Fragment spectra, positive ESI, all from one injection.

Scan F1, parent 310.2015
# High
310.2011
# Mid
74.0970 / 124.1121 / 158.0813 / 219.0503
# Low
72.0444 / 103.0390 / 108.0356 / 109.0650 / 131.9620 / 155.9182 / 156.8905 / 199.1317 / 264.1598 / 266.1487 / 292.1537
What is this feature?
Assigned ions: 158.0813 C7H12NO3+, 124.1121 C8H14N+, 103.0390 C4H7O3+, 74.0970 C4H12N+. Best ion formula, uncertain: C17H28NO4+. Estimated probability 0.79. Retention time: 0.7 min.

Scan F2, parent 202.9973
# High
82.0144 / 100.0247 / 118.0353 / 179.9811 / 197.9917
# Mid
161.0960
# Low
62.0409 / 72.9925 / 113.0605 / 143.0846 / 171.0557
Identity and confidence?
Reads as magnesium adduct ion (MgC4H7N2O4S+). Estimated probability 0.50. Retention time: 0.7 min.

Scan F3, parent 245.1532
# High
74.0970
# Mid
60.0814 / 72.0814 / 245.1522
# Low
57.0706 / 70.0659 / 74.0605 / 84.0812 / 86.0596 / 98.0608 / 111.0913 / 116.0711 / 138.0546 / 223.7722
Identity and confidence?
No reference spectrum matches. No confident formula. Small ions: 74.0970 C4H12N+, 72.0814 C4H10N+. Retention time: 0.8 min.

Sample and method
Source given for the study: environmental samples
MS platform: Q Exactive HF
Preparation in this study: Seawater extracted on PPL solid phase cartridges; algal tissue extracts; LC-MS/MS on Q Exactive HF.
Water position: Mid_water
Material: seawater dissolved organic matter
Setting: kelp forest site 2
Extract: PPL solid phase extraction
Dataset: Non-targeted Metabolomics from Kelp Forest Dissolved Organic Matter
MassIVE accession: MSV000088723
